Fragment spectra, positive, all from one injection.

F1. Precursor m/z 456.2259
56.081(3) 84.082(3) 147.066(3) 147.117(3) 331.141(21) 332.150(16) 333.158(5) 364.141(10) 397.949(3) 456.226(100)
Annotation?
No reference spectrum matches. No confident formula. Low-mass fragments fit 147.117 C11H15+, 147.066 C6H11O4+. tR 4.7 min.

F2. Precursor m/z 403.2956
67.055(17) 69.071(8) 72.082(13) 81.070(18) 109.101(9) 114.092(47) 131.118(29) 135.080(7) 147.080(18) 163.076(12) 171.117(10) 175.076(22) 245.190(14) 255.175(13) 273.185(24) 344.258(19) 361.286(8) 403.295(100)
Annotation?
Tentative composition C24H39N2O3+. tR 4.5 min.
Peaks:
67.055 = C5H7+
69.071 = C5H9+
72.082 = C4H10N+
81.070 = C6H9+
109.101 = C8H13+
114.092 = C6H12NO+
131.118 = C6H15N2O+
135.080 = C9H11O+
147.080 = C10H11O+
163.076 = C10H11O2+
171.117 = C13H15+
175.076 = C11H11O2+
245.190 = C17H25O+ (C7H14N2O2 lost)
255.175 = C18H23O+ (C6H16N2O2 lost)
273.185 = C18H25O2+ (C6H14N2O lost)
361.286 = C22H37N2O2+ (C2H2O lost)
403.295 = C24H39N2O3+ precursor

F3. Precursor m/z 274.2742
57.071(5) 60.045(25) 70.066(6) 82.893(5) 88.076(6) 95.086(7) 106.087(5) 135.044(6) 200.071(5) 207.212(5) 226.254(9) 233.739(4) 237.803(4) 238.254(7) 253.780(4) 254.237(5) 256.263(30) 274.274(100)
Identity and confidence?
C16H36NO2+; most likely C16H35NO2 as [M+H]+. No structure assigned. tR 4.5 min.
Peaks:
57.071 = C4H9+
60.045 = C2H6NO+
70.066 = C4H8N+
88.076 = C4H10NO+ (C12H26O lost)
95.086 = C7H11+ (C9H25NO2 lost)
106.087 = C4H12NO2+ (C12H24 lost)
207.212 = C15H27+ (CH9NO2 lost)
226.254 = C15H32N+ (CH4O2 lost)
238.254 = C16H32N+ (2 H2O lost)
256.263 = C16H34NO+ (H2O lost)
274.274 = C16H36NO2+ precursor

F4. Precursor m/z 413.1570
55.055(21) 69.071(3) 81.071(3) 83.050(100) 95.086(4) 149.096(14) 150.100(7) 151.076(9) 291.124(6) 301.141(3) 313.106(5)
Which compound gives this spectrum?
C21H26NaO7+; most likely C21H26O7 as [M+Na]+. No structure assigned. tR 5.7 min.
Peaks:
55.055 = C4H7+
83.050 = C5H7O+
95.086 = C7H11+
149.096 = C10H13O+
151.076 = C9H11O2+
291.124 = C16H19O5+ (C5H7NaO2 lost)
313.106 = C16H18NaO5+ (C5H8O2 lost)

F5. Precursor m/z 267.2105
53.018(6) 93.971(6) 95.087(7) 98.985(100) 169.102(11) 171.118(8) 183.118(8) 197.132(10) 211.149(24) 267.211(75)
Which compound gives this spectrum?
Composition C20H27+; not identified further. Possibly formed in the source. tR 5.2 min.

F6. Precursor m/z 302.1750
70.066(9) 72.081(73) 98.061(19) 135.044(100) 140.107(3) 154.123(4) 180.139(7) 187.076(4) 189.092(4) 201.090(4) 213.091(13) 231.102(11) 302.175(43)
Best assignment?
[M+H]+ of C18H23NO3; best candidate, uncertain: Piperamide-C7:1, O=C(CCCCC=Cc1ccc2c(c1)OCO2)N1CCCC1. Likely class: Benzodioxoles. tR 4.7 min.
Peaks:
70.066 = C4H8N+
72.081 = C4H10N+
98.061 = C5H8NO+
135.044 = C8H7O2+ (C10H17NO lost)
180.139 = C11H18NO+ (C7H6O2 lost)
187.076 = C12H11O2+ (C6H13NO lost)
213.091 = C14H13O2+ (C4H11NO lost)
231.102 = C14H15O3+ (C4H9N lost)
302.175 = C18H24NO3+ precursor
Ranked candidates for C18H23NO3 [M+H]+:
Piperamide-C7:1, O=C(CCCCC=Cc1ccc2c(c1)OCO2)N1CCCC1 (63%)
something else (37%)

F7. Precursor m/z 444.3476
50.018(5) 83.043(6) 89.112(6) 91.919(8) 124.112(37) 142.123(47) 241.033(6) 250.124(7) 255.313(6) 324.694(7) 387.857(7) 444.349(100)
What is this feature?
Tentative composition C28H46NO3+. tR 5.0 min.
Peaks:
124.112 = C8H14N+
142.123 = C8H16NO+
444.349 = C28H46NO3+ precursor

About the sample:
Organism: Homo sapiens
Acquired on: Q Exactive
Method: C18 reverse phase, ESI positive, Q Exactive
Time: visit T2
Clinical group: rheumatoid arthritis
Material: feces
Treatment: anti-inflammatory diet
Extract: methanol-water (1:1)
Data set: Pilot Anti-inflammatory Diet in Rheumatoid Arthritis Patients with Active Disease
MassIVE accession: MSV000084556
